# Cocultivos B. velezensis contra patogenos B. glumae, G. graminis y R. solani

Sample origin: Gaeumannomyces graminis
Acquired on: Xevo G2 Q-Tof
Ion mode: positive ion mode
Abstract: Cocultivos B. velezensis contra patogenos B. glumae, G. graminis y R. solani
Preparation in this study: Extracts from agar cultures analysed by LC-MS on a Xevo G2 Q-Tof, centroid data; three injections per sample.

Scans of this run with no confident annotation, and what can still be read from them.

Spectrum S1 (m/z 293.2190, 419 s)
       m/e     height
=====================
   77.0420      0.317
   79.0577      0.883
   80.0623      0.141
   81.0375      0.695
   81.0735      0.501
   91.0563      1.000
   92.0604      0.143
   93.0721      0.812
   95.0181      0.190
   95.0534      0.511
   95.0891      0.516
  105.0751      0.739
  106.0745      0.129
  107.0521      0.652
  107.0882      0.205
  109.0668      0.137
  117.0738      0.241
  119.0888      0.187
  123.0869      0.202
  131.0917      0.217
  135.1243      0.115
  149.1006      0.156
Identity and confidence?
Unknown.

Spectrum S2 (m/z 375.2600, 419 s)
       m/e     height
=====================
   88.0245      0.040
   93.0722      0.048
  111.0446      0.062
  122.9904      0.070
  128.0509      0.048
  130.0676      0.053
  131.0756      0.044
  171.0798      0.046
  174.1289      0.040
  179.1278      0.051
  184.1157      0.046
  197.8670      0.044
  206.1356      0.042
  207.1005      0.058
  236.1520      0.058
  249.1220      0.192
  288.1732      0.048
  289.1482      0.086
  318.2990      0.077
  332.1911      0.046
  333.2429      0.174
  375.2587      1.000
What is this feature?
By mass alone: 174.1289 C12H16N+, 128.0509 C9H6N+.

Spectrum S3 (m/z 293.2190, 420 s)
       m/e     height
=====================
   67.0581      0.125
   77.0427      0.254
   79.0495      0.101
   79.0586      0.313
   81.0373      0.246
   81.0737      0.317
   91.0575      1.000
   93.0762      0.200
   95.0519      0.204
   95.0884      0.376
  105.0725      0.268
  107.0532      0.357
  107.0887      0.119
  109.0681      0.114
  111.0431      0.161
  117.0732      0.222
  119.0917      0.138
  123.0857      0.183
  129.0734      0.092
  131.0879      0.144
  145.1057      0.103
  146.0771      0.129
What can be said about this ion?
Unknown.

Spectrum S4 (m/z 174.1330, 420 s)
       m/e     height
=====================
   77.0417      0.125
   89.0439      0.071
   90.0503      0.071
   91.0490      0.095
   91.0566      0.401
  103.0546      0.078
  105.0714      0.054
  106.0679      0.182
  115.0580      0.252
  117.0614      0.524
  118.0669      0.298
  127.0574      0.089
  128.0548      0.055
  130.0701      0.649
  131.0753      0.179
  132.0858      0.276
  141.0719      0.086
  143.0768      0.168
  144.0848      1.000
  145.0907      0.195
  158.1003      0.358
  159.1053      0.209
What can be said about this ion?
Losses from the precursor: C3H6 to 132.0858, C3H9N to 115.0580. Candidate ion formulas, none certain: C9H20NS+ (score 0.42, explains 51%).

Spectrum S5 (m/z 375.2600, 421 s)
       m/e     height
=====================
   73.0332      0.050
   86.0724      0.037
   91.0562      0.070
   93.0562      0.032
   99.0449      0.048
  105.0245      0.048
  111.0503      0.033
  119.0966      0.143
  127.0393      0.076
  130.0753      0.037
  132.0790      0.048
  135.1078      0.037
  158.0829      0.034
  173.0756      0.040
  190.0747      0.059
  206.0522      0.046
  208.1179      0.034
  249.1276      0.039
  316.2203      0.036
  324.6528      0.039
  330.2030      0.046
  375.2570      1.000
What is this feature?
By mass alone: 158.0829 C7H12NO3+, 99.0449 C5H7O2+.

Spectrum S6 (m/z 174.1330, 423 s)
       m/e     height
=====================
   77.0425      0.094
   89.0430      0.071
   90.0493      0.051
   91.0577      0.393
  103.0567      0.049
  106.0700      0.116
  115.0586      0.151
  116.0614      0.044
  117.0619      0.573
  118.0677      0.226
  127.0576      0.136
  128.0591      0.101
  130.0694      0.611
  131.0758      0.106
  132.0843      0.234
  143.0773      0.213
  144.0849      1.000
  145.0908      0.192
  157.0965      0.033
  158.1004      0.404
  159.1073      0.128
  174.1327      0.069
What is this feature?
Losses from the precursor: C3H9N to 115.0586, C5H8 to 106.0700. Candidate ion formulas, none certain: C9H20NS+ (score 0.44, explains 58%).

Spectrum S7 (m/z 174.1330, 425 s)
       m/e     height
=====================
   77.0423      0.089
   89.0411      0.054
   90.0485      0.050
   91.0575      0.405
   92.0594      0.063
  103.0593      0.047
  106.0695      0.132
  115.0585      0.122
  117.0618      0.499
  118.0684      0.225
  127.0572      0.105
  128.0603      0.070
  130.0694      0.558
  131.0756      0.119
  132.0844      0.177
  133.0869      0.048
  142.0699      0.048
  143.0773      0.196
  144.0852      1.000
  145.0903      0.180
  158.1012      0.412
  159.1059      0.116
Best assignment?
Losses from the precursor: C3H6 to 132.0844, C3H9N to 115.0585, C5H8 to 106.0695. Candidate ion formulas, none certain: C9H20NS+ (score 0.45, explains 64%).

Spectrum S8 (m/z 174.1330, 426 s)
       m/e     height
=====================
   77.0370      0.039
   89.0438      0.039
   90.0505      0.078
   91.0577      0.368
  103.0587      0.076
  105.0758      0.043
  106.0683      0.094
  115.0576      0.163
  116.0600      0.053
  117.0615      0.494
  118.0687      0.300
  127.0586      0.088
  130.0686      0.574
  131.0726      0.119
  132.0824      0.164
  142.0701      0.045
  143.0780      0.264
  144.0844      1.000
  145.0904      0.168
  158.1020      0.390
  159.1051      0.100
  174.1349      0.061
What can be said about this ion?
Losses from the precursor: C4H8 to 118.0687.

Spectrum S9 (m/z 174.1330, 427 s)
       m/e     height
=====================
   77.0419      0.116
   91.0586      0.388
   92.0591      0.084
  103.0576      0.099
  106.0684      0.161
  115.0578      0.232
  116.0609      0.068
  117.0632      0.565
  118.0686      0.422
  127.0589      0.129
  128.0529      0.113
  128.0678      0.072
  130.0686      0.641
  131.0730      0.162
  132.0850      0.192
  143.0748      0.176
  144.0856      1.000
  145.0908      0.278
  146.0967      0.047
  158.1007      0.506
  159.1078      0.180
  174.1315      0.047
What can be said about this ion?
Losses from the precursor: C3H6 to 132.0850, C3H9N to 115.0578.

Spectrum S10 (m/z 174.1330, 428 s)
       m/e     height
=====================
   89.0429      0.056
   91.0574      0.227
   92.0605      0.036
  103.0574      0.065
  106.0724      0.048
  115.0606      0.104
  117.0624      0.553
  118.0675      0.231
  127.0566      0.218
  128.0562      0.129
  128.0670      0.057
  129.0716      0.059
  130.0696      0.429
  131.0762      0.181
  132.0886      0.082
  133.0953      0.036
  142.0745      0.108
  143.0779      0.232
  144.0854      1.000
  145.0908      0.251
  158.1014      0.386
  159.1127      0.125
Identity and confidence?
Ion formula probably C9H20NS+. The call may need more than this one scan.

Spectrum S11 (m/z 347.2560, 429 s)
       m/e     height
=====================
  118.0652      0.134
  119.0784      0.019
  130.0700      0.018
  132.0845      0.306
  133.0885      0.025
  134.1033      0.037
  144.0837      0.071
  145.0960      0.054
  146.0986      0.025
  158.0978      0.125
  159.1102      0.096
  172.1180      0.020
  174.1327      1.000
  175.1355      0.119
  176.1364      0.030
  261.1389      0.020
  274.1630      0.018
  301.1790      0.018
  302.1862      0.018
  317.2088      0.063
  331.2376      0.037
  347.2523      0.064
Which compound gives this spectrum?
The ion at 174.1327 would be the monomer if this is a proton-bound dimer. By mass alone: 118.0652 C8H8N+.

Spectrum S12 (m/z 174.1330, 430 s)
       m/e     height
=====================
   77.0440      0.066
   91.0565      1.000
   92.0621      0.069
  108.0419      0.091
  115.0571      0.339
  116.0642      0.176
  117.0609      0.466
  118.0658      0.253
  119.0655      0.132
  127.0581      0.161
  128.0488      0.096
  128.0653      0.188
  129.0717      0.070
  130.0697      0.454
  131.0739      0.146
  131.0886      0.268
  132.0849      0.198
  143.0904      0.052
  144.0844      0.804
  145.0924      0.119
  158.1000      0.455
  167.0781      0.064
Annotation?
Losses from the precursor: C3H6 to 132.0849.

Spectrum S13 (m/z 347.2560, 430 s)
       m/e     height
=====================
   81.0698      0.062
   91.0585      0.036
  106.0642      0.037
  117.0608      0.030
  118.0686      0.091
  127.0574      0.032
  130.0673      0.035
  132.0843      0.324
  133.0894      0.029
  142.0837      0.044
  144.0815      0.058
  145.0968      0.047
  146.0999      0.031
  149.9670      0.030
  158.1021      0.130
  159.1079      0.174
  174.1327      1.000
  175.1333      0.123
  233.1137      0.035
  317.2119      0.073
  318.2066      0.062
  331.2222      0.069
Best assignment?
The ion at 174.1327 would be the monomer if this is a proton-bound dimer. By mass alone: 144.0815 C10H10N+, 81.0698 C6H9+.

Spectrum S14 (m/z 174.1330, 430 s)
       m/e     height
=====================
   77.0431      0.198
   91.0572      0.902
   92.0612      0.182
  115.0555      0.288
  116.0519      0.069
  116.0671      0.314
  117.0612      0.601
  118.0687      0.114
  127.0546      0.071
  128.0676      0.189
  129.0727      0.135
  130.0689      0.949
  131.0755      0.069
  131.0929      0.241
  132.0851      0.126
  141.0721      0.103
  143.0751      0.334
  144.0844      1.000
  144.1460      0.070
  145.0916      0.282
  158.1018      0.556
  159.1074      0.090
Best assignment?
Losses from the precursor: C3H6 to 132.0851, C4H8 to 118.0687.

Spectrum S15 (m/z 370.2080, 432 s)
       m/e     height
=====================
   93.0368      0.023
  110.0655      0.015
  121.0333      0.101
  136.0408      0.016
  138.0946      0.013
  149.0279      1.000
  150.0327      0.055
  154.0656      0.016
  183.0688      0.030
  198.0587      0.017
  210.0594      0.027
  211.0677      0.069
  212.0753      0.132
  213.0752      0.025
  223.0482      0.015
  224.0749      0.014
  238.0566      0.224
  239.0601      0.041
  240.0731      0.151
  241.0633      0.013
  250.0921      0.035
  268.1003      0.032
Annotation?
Candidate ion formulas, none certain: C19H32NO4S+ (score 0.33, explains 61%).

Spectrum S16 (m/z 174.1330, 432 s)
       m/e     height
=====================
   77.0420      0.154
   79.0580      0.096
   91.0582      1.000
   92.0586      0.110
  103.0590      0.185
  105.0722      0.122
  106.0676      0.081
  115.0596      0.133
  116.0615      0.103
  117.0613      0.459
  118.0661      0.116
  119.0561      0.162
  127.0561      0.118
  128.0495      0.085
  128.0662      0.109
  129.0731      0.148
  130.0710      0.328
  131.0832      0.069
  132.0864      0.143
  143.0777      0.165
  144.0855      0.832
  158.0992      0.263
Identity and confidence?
Losses from the precursor: C3H6 to 132.0864, C3H9N to 115.0596. Candidate ion formulas, none certain: C9H20NS+ (score 0.44, explains 46%).

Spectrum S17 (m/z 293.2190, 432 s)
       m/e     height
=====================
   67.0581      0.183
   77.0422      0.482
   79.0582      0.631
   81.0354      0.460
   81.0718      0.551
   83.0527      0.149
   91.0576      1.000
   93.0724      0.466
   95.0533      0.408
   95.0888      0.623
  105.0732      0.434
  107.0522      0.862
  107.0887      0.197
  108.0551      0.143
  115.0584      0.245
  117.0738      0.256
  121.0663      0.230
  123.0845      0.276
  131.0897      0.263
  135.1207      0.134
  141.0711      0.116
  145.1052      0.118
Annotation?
No confident match or formula.

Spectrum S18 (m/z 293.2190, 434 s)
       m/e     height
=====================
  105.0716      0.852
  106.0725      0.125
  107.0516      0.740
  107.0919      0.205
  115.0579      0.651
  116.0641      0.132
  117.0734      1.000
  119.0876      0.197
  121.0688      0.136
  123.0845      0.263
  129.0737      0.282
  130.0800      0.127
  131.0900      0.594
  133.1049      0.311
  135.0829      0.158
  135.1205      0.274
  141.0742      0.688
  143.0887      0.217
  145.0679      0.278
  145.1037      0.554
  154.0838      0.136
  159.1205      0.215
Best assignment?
Unknown.

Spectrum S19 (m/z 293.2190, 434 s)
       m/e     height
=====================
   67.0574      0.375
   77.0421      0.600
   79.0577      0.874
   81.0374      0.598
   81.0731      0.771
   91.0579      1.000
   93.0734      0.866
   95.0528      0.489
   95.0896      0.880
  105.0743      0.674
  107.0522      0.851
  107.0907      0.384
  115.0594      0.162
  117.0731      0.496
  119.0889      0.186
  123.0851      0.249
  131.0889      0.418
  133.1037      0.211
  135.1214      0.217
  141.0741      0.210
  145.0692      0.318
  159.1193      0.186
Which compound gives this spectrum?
Unassigned.

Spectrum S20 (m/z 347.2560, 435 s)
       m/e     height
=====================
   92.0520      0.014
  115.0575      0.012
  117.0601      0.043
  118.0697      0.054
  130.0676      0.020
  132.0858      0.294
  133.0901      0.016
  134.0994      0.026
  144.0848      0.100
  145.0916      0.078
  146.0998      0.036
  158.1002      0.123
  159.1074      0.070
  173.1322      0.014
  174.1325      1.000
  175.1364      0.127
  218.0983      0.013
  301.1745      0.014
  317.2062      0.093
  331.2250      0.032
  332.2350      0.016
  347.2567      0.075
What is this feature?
The ion at 174.1325 would be the monomer if this is a proton-bound dimer. Candidate ion formulas, none certain: C21H35N2S+ (score 0.10, explains 62%).

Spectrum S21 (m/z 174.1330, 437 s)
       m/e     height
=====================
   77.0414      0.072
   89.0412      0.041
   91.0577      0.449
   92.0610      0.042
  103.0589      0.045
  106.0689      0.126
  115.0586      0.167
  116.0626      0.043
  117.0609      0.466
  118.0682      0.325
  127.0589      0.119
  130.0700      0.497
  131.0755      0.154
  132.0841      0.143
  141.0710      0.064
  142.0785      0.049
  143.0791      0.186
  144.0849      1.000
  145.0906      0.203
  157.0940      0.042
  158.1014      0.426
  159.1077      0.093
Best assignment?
Losses from the precursor: C3H9N to 115.0586, C5H8 to 106.0689. Candidate ion formulas, none certain: C9H20NS+ (score 0.45, explains 54%).

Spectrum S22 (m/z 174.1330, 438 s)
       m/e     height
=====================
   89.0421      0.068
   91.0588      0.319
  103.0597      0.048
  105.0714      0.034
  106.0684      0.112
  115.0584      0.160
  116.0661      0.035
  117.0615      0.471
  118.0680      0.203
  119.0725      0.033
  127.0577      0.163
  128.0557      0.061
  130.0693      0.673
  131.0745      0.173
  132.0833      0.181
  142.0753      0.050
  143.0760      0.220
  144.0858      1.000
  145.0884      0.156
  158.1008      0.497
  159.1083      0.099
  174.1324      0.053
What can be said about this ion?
Losses from the precursor: C3H9N to 115.0584. Candidate ion formulas, none certain: C9H20NS+ (score 0.44, explains 57%).
